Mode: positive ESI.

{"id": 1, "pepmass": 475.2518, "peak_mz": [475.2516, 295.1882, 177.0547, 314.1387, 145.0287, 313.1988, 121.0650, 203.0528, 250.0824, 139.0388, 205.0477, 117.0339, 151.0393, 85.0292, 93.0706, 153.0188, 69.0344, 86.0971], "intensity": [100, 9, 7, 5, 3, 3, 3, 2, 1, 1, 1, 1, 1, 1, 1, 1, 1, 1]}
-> Neutral losses: C6H10O5 to 313.1988, C6H12O6 to 295.1882. Fragments with one fitting formula: 139.0388 C7H7O3+, 121.0650 C8H9O+. Collision energy 27.5.

{"id": 2, "pepmass": 475.3057, "peak_mz": [81.0706, 93.0705, 79.0550, 67.0551, 91.0549, 475.3069, 95.0861, 107.0860, 105.0704, 55.0551, 147.1168, 95.0497, 119.0860, 171.1170, 149.1328, 207.1382, 69.0707, 133.1015, 83.0498, 83.0861, 117.0705, 121.1016, 159.1170, 81.0341, 129.0699, 53.0396, 145.1009, 131.0855], "intensity": [100, 97, 95, 95, 73, 53, 44, 41, 41, 36, 30, 28, 26, 25, 24, 23, 22, 18, 18, 17, 17, 17, 15, 14, 14, 13, 13, 12], "ann": ["C6H9+", "C7H9+", "C6H7+", "C5H7+", "C7H7+", "C28H43O6+ (precursor)", "C7H11+", "C8H11+", "C8H9+", "C4H7+", "C11H15+", "C6H7O+", "C9H11+", "C13H15+", "C11H17+", "C13H19O2+", "C5H9+", "C10H13+", "C5H7O+", "C6H11+", "C9H9+", "C9H13+", "C12H15+", "C5H5O+", "C10H9+", "C4H5+", "C11H13+", "C10H11+"]}
-> Tentative composition C28H43O6+. Collision energy 27.5.

{"id": 3, "pepmass": 475.3056, "peak_mz": [79.0550, 93.0705, 81.0706, 67.0551, 91.0548, 475.3058, 105.0703, 107.0860, 95.0861, 147.1169, 207.1380, 55.0551, 149.1326, 69.0707, 171.1169, 119.0858, 95.0497, 121.1015, 83.0499, 83.0862, 117.0703, 129.0700, 133.1015, 97.0653, 161.1327, 159.1170, 189.1276, 131.0855], "intensity": [100, 99, 97, 93, 68, 54, 48, 39, 34, 32, 28, 28, 27, 26, 23, 23, 22, 19, 17, 16, 15, 15, 14, 13, 12, 12, 11, 10], "ann": ["C6H7+", "C7H9+", "C6H9+", "C5H7+", "C7H7+", "C28H43O6+ (precursor)", "C8H9+", "C8H11+", "C7H11+", "C11H15+", "C13H19O2+", "C4H7+", "C11H17+", "C5H9+", "C13H15+", "C9H11+", "C6H7O+", "C9H13+", "C5H7O+", "C6H11+", "C9H9+", "C10H9+", "C10H13+", "C6H9O+", "C12H17+", "C12H15+", "C13H17O+", "C10H11+"]}
-> Tentative composition C28H43O6+. Collision energy 27.5.

{"id": 4, "pepmass": 475.3055, "peak_mz": [79.0549, 81.0706, 93.0704, 67.0551, 91.0548, 475.3059, 105.0703, 107.0860, 95.0861, 147.1168, 207.1379, 55.0551, 149.1326, 171.1170, 119.0858, 69.0707, 95.0497, 83.0862, 83.0498, 121.1015, 117.0702, 133.1013, 129.0701, 97.0654, 189.1273, 81.0342, 161.1325, 131.0856], "intensity": [100, 99, 96, 91, 71, 65, 45, 39, 36, 34, 30, 28, 25, 25, 24, 24, 21, 18, 17, 17, 16, 16, 13, 13, 12, 11, 11, 11], "ann": ["C6H7+", "C6H9+", "C7H9+", "C5H7+", "C7H7+", "C28H43O6+ (precursor)", "C8H9+", "C8H11+", "C7H11+", "C11H15+", "C13H19O2+", "C4H7+", "C11H17+", "C13H15+", "C9H11+", "C5H9+", "C6H7O+", "C6H11+", "C5H7O+", "C9H13+", "C9H9+", "C10H13+", "C10H9+", "C6H9O+", "C13H17O+", "C5H5O+", "C12H17+", "C10H11+"]}
-> Tentative composition C28H43O6+. Collision energy 27.5.

{"id": 5, "pepmass": 475.3057, "peak_mz": [81.0706, 79.0550, 93.0705, 67.0551, 91.0548, 475.3058, 105.0704, 107.0860, 95.0861, 147.1169, 55.0551, 207.1382, 69.0707, 149.1325, 171.1170, 119.0859, 95.0498, 121.1015, 83.0863, 83.0499, 117.0702, 133.1014, 129.0702, 189.1275, 97.0654, 161.1326, 159.1170, 131.0858], "intensity": [100, 94, 92, 89, 68, 50, 43, 38, 36, 29, 27, 26, 26, 25, 25, 23, 23, 17, 16, 15, 15, 14, 14, 11, 11, 11, 11, 9], "ann": ["C6H9+", "C6H7+", "C7H9+", "C5H7+", "C7H7+", "C28H43O6+ (precursor)", "C8H9+", "C8H11+", "C7H11+", "C11H15+", "C4H7+", "C13H19O2+", "C5H9+", "C11H17+", "C13H15+", "C9H11+", "C6H7O+", "C9H13+", "C6H11+", "C5H7O+", "C9H9+", "C10H13+", "C10H9+", "C13H17O+", "C6H9O+", "C12H17+", "C12H15+", "C10H11+"]}
-> Tentative composition C28H43O6+. Collision energy 27.5.

{"id": 6, "pepmass": 477.1031, "peak_mz": [303.0499, 115.0393, 55.0187, 69.0343, 97.0289, 304.0533, 153.0183, 229.0498, 85.0290, 137.0234, 175.0603, 257.0443, 201.0548, 165.0186], "intensity": [100, 15, 10, 7, 6, 6, 5, 5, 5, 5, 3, 3, 2, 2], "ann": ["C15H11O7+", "C5H7O3+", "C3H3O+", "C4H5O+", "C5H5O2+", "", "C7H5O4+", "C13H9O4+", "C4H5O2+", "C7H5O3+", "", "", "", ""]}
-> [M+H]+ of C22H20O12; a weak lead is CC(=O)OC1C(Oc2c(-c3ccc(O)c(O)c3)oc3cc(O)cc(O)c3c2=O)OC(CO)C1O or something close to it. Collision energy 27.5.

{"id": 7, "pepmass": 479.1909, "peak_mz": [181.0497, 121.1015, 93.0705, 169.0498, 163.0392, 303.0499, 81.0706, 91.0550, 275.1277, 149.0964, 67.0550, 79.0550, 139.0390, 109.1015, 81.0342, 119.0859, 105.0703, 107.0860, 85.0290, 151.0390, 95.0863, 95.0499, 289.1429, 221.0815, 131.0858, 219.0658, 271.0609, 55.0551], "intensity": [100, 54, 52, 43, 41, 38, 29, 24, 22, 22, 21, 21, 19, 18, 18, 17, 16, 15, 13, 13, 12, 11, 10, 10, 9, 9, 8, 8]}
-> Formula candidates: C24H31O10+ (score 0.61, explains 77%). If right, neutral C24H30O10, [M+H]+. Under C24H31O10+: assigned ions: 303.0499 C15H11O7+, 289.1429 C17H21O4+, 275.1277 C16H19O4+, 271.0609 C15H11O5+, 221.0815 C12H13O4+, 219.0658 C12H11O4+, 181.0497 C9H9O4+, 169.0498 C8H9O4+, 163.0392 C9H7O3+, 151.0390 C8H7O3+, 149.0964 C10H13O+, 139.0390 C7H7O3+, 131.0858 C10H11+, 121.1015 C9H13+, 119.0859 C9H11+, 109.1015 C8H13+, 107.0860 C8H11+, 105.0703 C8H9+, 95.0863 C7H11+, 95.0499 C6H7O+, 93.0705 C7H9+, 91.0550 C7H7+, 85.0290 C4H5O2+, 81.0706 C6H9+, 81.0342 C5H5O+, 79.0550 C6H7+, 67.0550 C5H7+, 55.0551 C4H7+. Collision energy 27.5.

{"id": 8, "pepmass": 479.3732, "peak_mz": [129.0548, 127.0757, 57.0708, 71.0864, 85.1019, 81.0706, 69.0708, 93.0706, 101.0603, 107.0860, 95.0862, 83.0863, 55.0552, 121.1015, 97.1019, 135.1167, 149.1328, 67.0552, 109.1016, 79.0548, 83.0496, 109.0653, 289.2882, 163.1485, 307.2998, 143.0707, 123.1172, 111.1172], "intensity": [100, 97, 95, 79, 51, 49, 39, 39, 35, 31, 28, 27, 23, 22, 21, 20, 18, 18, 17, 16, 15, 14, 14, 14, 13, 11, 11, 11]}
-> Fragments with one fitting formula: 163.1485 C12H19+, 149.1328 C11H17+, 143.0707 C7H11O3+, 135.1167 C10H15+, 129.0548 C6H9O3+, 127.0757 C7H11O2+, 123.1172 C9H15+, 121.1015 C9H13+, 111.1172 C8H15+, 109.1016 C8H13+, 109.0653 C7H9O+, 107.0860 C8H11+, 101.0603 C5H9O2+, 83.0496 C5H7O+, 79.0548 C6H7+. Collision energy 27.5.

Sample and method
Species named by the depositors: Persicaria chinensis
Instrument: Q Exactive
Data set: Reference metabolome of Persicaria chinensis, several tissues, redundant spectra removed
